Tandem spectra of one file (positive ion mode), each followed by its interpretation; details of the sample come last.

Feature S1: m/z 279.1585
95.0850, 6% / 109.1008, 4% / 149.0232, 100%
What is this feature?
Tentatively Dibutyl phthalate, CCCCOC(=O)c1ccccc1C(=O)OCCCC or a related isomer (C16H22O4, [M+H]+). Likely class: Benzene and substituted derivatives. Retention 11.0 min.
Possible structures for C16H22O4 [M+H]+ (probability): Dibutyl phthalate, CCCCOC(=O)c1ccccc1C(=O)OCCCC, p=0.52; Diisobutyl phthalate, CC(C)COC(=O)c1ccccc1C(=O)OCC(C)C, p=0.07; MEHP, CCCCC(CC)COC(=O)c1ccccc1C(=O)O, p=0.05; none of these, p=0.36
Peak assignments: m/z 95.0850 C7H11+; m/z 149.0232 C8H5O3+

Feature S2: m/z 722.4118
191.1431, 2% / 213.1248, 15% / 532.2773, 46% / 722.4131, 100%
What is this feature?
Tentatively Antioxidant TH-1790, Cc1cc(C(C)(C)C)c(O)c(C)c1Cn1c(=O)n(Cc2c(C)cc(C(C)(C)C)c(O)c2C)c(=O)n(Cc2c(C)cc(C(C)(C)C)c(O)c2C)c1=O (C42H57N3O6, [M+Na]+). Likely class: Benzene and substituted derivatives. Retention 10.8 min.
Possible structures for C42H57N3O6 [M+Na]+ (probability): Antioxidant TH-1790, Cc1cc(C(C)(C)C)c(O)c(C)c1Cn1c(=O)n(Cc2c(C)cc(C(C)(C)C)c(O)c2C)c(=O)n(Cc2c(C)cc(C(C)(C)C)c(O)c2C)c1=O, p=0.57; CCc1cc(Cn2c(=O)n(Cc3cc(CC)c(O)c(C(C)(C)C)c3)c(=O)n(Cc3cc(CC)c(O)c(C(C)(C)C)c3)c2=O)cc(C(C)(C)C)c1O, p=0.04; CC(C)c1cc(Cn2c(=O)n(Cc3cc(C(C)C)c(O)c(C(C)C)c3)c(=O)n(Cc3cc(C(C)C)c(O)c(C(C)C)c3)c2=O)cc(C(C)C)c1O, p=0.04; none of these, p=0.35
Peak assignments: m/z 191.1431 C13H19O+; m/z 213.1248 C13H18NaO+; m/z 532.2773 C29H39N3NaO5+; m/z 722.4131 precursor

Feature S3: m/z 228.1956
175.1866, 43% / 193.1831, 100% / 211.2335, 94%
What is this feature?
Ion formula probably C13H26NO2+. Much of the strong signal is not assigned to this ion. Retention 10.6 min.

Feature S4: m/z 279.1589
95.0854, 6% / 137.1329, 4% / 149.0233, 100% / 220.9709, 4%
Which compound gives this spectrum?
Tentatively Dibutyl phthalate, CCCCOC(=O)c1ccccc1C(=O)OCCCC or a related isomer (C16H22O4, [M+H]+). Likely class: Benzene and substituted derivatives. Retention 10.4 min.
Possible structures for C16H22O4 [M+H]+ (probability): Dibutyl phthalate, CCCCOC(=O)c1ccccc1C(=O)OCCCC, p=0.51; Diisobutyl phthalate, CC(C)COC(=O)c1ccccc1C(=O)OCC(C)C, p=0.07; MEHP, CCCCC(CC)COC(=O)c1ccccc1C(=O)O, p=0.05; none of these, p=0.37
Peak assignments: m/z 95.0854 C7H11+; m/z 149.0233 C8H5O3+

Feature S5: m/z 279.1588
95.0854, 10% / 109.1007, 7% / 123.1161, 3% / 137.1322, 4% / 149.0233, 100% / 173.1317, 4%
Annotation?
Tentatively Dibutyl phthalate, CCCCOC(=O)c1ccccc1C(=O)OCCCC or a related isomer (C16H22O4, [M+H]+). Likely class: Benzene and substituted derivatives. Retention 10.5 min.
Possible structures for C16H22O4 [M+H]+ (probability): Dibutyl phthalate, CCCCOC(=O)c1ccccc1C(=O)OCCCC, p=0.51; Diisobutyl phthalate, CC(C)COC(=O)c1ccccc1C(=O)OCC(C)C, p=0.07; MEHP, CCCCC(CC)COC(=O)c1ccccc1C(=O)O, p=0.05; none of these, p=0.37
Peak assignments: m/z 95.0854 C7H11+; m/z 109.1007 C8H13+; m/z 137.1322 C10H17+; m/z 149.0233 C8H5O3+

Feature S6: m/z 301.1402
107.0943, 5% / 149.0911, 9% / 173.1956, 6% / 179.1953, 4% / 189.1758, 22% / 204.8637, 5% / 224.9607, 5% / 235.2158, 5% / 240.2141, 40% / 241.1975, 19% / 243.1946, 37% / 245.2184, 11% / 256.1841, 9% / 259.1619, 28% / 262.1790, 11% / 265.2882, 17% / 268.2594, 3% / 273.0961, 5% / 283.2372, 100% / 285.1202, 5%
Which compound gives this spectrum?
Ion formula probably C16H22NaO4+. A better scan would help confirm this. Much of the strong signal is not assigned to this ion. Retention 10.9 min.

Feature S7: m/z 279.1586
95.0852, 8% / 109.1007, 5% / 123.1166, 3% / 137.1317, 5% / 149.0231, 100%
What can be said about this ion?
Tentatively Dibutyl phthalate, CCCCOC(=O)c1ccccc1C(=O)OCCCC or a related isomer (C16H22O4, [M+H]+). Retention 10.7 min.
Possible structures for C16H22O4 [M+H]+ (probability): Dibutyl phthalate, CCCCOC(=O)c1ccccc1C(=O)OCCCC, p=0.52; Diisobutyl phthalate, CC(C)COC(=O)c1ccccc1C(=O)OCC(C)C, p=0.07; MEHP, CCCCC(CC)COC(=O)c1ccccc1C(=O)O, p=0.05; none of these, p=0.36
Peak assignments: m/z 95.0852 C7H11+; m/z 109.1007 C8H13+; m/z 137.1317 C10H17+; m/z 149.0231 C8H5O3+

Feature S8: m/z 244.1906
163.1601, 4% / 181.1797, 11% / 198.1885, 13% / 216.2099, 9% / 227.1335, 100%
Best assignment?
Ion formula probably C13H26NO3+. Much of the strong signal is not assigned to this ion. Retention 10.4 min.

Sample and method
Source: Homo sapiens
Instrument: LTQ Velos ETD
Study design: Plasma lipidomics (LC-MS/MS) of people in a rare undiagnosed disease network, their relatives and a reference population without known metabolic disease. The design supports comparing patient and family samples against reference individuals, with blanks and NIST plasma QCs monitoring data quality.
Method: LC-MS/MS lipidomics positive mode
Material: blood plasma
Clinical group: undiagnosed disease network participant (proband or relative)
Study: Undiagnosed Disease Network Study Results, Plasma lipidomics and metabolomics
